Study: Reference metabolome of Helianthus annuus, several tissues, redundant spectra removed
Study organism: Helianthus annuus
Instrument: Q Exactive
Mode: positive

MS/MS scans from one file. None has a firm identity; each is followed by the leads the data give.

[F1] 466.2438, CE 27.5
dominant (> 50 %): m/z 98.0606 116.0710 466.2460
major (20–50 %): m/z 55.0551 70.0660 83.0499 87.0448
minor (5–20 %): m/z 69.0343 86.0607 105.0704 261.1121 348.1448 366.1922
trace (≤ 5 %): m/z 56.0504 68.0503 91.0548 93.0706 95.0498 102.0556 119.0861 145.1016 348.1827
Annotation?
Best ion formula, uncertain: C24H36NO8+. Estimated probability 0.84.
Peak formulas, by exact mass: 55.0551 C4H7+ | 56.0504 C3H6N+ | 69.0343 C4H5O+ | 70.0660 C4H8N+ | 83.0499 C5H7O+ | 86.0607 C4H8NO+ | 87.0448 C4H7O2+ | 91.0548 C7H7+ | 98.0606 C5H8NO+ | 105.0704 C8H9+ | 116.0710 C5H10NO2+ | 261.1121 C15H17O4+ | 348.1448 C18H22NO6+ loss of C6H14O2 | 366.1922 C19H28NO6+ loss of C5H8O2 | 466.2460 precursor

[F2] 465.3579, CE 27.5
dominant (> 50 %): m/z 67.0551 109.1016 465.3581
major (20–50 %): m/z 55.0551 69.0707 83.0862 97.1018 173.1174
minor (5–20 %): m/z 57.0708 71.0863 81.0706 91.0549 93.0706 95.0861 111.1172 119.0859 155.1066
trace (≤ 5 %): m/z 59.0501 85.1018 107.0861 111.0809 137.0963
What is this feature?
Best ion formula, uncertain: C28H49O5+. Estimated probability 0.81.
Peak formulas, by exact mass: 55.0551 C4H7+ | 57.0708 C4H9+ | 59.0501 C3H7O+ | 67.0551 C5H7+ | 69.0707 C5H9+ | 71.0863 C5H11+ | 81.0706 C6H9+ | 83.0862 C6H11+ | 91.0549 C7H7+ | 93.0706 C7H9+ | 95.0861 C7H11+ | 97.1018 C7H13+ | 109.1016 C8H13+ | 111.0809 C7H11O+ | 111.1172 C8H15+ | 119.0859 C9H11+ | 155.1066 C9H15O2+ | 173.1174 C9H17O3+ | 465.3581 precursor

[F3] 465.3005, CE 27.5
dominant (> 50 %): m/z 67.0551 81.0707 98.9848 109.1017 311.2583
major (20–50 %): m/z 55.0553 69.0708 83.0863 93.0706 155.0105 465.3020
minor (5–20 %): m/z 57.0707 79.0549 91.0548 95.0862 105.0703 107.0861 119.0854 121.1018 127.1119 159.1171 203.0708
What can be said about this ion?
Fragments with one fitting formula: 159.1171 C12H15+, 127.1119 C8H15O+, 121.1018 C9H13+, 119.0854 C9H11+, 109.1017 C8H13+, 107.0861 C8H11+, 105.0703 C8H9+, 95.0862 C7H11+, 93.0706 C7H9+, 91.0548 C7H7+, 83.0863 C6H11+, 79.0549 C6H7+.

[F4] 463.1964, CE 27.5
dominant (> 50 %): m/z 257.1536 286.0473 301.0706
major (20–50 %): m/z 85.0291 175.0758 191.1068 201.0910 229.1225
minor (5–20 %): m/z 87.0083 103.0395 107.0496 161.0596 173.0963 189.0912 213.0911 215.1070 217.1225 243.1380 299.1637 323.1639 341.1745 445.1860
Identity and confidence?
Losses from the precursor: H2O to 445.1860. Fragments with one fitting formula: 107.0496 C7H7O+, 103.0395 C4H7O3+, 87.0083 C3H3O3+, 85.0291 C4H5O2+.

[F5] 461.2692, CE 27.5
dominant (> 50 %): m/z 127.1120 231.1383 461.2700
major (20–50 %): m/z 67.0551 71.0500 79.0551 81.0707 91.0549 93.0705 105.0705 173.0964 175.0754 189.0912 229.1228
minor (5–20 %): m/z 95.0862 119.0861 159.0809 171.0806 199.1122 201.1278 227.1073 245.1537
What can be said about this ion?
Best ion formula, uncertain: C30H37O4+. Estimated probability 0.63.
Peak formulas, by exact mass: 67.0551 C5H7+ | 71.0500 C4H7O+ | 79.0551 C6H7+ | 81.0707 C6H9+ | 91.0549 C7H7+ | 93.0705 C7H9+ | 95.0862 C7H11+ | 105.0705 C8H9+ | 119.0861 C9H11+ | 127.1120 C8H15O+ | 159.0809 C11H11O+ | 171.0806 C12H11O+ | 173.0964 C12H13O+ | 175.0754 C11H11O2+ | 189.0912 C12H13O2+ | 199.1122 C14H15O+ | 201.1278 C14H17O+ | 227.1073 C15H15O2+ | 229.1228 C15H17O2+ | 231.1383 C15H19O2+ | 245.1537 C16H21O2+ | 461.2700 precursor

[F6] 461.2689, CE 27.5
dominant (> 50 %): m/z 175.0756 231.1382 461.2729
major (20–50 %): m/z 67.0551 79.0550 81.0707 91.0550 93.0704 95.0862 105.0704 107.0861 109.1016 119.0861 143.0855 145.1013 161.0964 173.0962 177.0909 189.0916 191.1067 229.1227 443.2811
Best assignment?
Possibly a dimer of the ion at 231.1382. Fragments with one fitting formula: 173.0962 C12H13O+, 145.1013 C11H13+, 143.0855 C11H11+, 119.0861 C9H11+, 109.1016 C8H13+, 107.0861 C8H11+, 105.0704 C8H9+, 95.0862 C7H11+, 93.0704 C7H9+, 91.0550 C7H7+, 79.0550 C6H7+.

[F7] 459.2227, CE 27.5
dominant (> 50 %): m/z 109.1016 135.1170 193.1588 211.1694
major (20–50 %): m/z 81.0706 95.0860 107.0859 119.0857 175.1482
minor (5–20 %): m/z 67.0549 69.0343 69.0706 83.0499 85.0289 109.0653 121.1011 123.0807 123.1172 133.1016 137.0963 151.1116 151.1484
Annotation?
[M+H]+ of C22H34O10; a weak lead is CC1=CC(=O)CC(C)(C)C1CCC(C)OC1OC(COC(=O)CC(=O)O)C(O)C(O)C1O or something close to it. Class: Fatty Acyls. Estimated probability 0.68.
Peak formulas, by exact mass: 67.0549 C5H7+ | 69.0343 C4H5O+ | 69.0706 C5H9+ | 81.0706 C6H9+ | 83.0499 C5H7O+ | 85.0289 C4H5O2+ | 95.0860 C7H11+ | 107.0859 C8H11+ | 109.0653 C7H9O+ | 109.1016 C8H13+ | 119.0857 C9H11+ | 121.1011 C9H13+ | 123.0807 C8H11O+ | 123.1172 C9H15+ | 133.1016 C10H13+ | 135.1170 C10H15+ | 137.0963 C9H13O+ | 151.1116 C10H15O+ | 151.1484 C11H19+ | 175.1482 C13H19+ | 193.1588 C13H21O+ | 211.1694 C13H23O2+
Chance of each structure for C22H34O10 [M+H]+: CC1=CC(=O)CC(C)(C)C1CCC(C)OC1OC(COC(=O)CC(=O)O)C(O)C(O)C1O: 0.68 | something else: 0.32

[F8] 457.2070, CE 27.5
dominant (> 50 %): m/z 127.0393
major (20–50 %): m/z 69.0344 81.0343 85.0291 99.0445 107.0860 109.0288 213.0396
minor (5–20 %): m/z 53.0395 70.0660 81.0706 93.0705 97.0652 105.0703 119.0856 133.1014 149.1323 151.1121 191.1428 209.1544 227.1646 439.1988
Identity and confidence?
Losses from the precursor: C12H20O10 to 133.1014. Fragments with one fitting formula: 151.1121 C10H15O+, 133.1014 C10H13+, 127.0393 C6H7O3+, 119.0856 C9H11+, 109.0288 C6H5O2+, 107.0860 C8H11+, 105.0703 C8H9+, 99.0445 C5H7O2+, 97.0652 C6H9O+, 93.0705 C7H9+, 85.0291 C4H5O2+, 81.0706 C6H9+.
